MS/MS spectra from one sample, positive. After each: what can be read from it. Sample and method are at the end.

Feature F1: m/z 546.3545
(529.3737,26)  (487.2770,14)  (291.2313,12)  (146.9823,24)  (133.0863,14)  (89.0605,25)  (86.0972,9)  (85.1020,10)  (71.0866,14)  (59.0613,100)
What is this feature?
Ion formula C26H54NNaO7P+; adduct and structure open. This scan alone may not settle the call. Retention time: 134 s.

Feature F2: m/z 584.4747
(584.4788,11)(C30H66NO9+ (precursor))  (567.4474,2)  (372.2320,5)  (371.2282,66)(C16H35O9+)  (327.2016,2)  (177.1127,17)(C8H17O4+)  (159.0809,4)  (133.0864,53)(C6H13O3+)  (89.0605,100)(C4H9O2+)  (87.0449,5)(C4H7O2+)
What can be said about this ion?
[M+NH4]+ of C30H62O9; a weak lead is CCCCCCCCCCCCCCOCCOCCOCCOCCOCCOCCOCCOCCO or something close to it. Likely class: Organooxygen compounds. Retention time: 137 s.
Candidates for C30H62O9 [M+NH4]+, with the chance of each: CCCCCCCCCCCCCCOCCOCCOCCOCCOCCOCCOCCOCCO (59%); something else (41%)

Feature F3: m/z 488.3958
(327.2539,100)(C19H35O4+)  (307.1375,5)  (183.8671,5)  (136.9398,5)  (127.1122,34)(C8H15O+)  (109.1020,9)(C8H13+)  (81.1174,4)  (77.1056,4)  (59.0613,5)  (57.0708,52)(C4H9+)
What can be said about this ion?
Tentative composition C27H54NO6+. Retention time: 132 s.

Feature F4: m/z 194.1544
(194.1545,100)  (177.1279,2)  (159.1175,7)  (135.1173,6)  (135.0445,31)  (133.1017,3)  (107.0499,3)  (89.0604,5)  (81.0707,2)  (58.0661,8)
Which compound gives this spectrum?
Likely formula C12H19NO ([M+H]+, ion C12H20NO+). Retention time: 145 s.

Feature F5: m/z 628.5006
(628.4996,6)(C32H70NO10+ (precursor))  (415.2539,33)  (220.1774,5)  (219.1758,21)(C15H23O+)  (177.1122,8)(C8H17O4+)  (133.0862,34)(C6H13O3+)  (89.1161,24)  (89.0604,85)(C4H9O2+)  (88.1127,100)  (87.0450,5)(C4H7O2+)
What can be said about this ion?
Tentative composition C32H70NO10+. Retention time: 135 s.

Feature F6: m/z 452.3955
(240.1526,6)  (239.1492,100)(C10H23O6+)  (195.1241,3)  (177.1122,12)  (151.0970,5)(C6H15O4+)  (133.0863,54)  (89.0604,99)  (87.0448,2)  (59.0613,8)
Identity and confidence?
Likely CCCCCCCCCCCCCCOCCOCCOCCOCCOCCO or a close isomer (C24H50O6, [M+NH4]+). Likely class: Organooxygen compounds. Retention time: 147 s.
Candidates for C24H50O6 [M+NH4]+, with the chance of each: CCCCCCCCCCCCCCOCCOCCOCCOCCOCCO (75%); something else (25%)

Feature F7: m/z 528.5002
(511.4760,11)(C32H63O4+)  (311.2580,40)  (147.0651,39)(C6H11O4+)  (129.0553,39)(C6H9O3+)  (111.0445,37)(C6H7O2+)  (101.0604,48)(C5H9O2+)  (85.1019,69)(C6H13+)  (71.0864,100)(C5H11+)  (59.0613,11)  (57.0708,78)(C4H9+)
Which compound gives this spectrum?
Likely formula C32H62O4 ([M+NH4]+, ion C32H66NO4+). Likely class: Fatty Acyls. Retention time: 138 s.
Candidates for C32H62O4 [M+NH4]+, with the chance of each: bis(11-methyldodecyl) hexanedioate, CC(C)CCCCCCCCCCOC(=O)CCCCC(=O)OCCCCCCCCCCC(C)C (16%); ditridecyl hexanedioate, CCCCCCCCCCCCCOC(=O)CCCCC(=O)OCCCCCCCCCCCCC (12%); something else (72%)

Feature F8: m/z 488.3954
(453.0454,6)  (398.2079,7)  (328.2579,7)  (327.2534,100)(C19H35O4+)  (287.7493,7)  (173.9392,6)  (127.1120,41)(C8H15O+)  (91.8665,5)  (67.0552,5)(C5H7+)  (57.0708,72)(C4H9+)
Annotation?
Tentative composition C27H54NO6+. Retention time: 145 s.

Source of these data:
Sample origin: Homo sapiens
Study design: Plasma lipidomics to find lipid biomarkers for non-invasive diagnosis of malignant brain gliomas versus healthy controls. Untargeted LC-MS discovery cohort was analysed, with pooled plasma QC samples run throughout.
Material: plasma
Method: positive mode (ESI+)
Extract: chloroform/methanol (2:1)
Study: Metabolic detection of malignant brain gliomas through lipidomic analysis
Keywords: Malignant brain gliomas, Lipidomics
Accession: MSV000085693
